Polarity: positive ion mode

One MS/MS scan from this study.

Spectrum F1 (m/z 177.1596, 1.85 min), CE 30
58.0288 / 25; 76.0757 / 69 [C3H10NO+]; 80.0495 / 276 [C5H6N+ loss of C3H15NO2]; 85.0887 / 34; 98.0601 / 110; 102.0913 / 999 [C5H12NO+ loss of C3H9NO]; 118.0650 / 108; 120.0808 / 22; 130.0650 / 20; 131.0684 / 135; 146.0600 / 134; 177.1593 / 85 [C8H21N2O2+ precursor]
Result: Ion formula probably C8H21N2O2+.
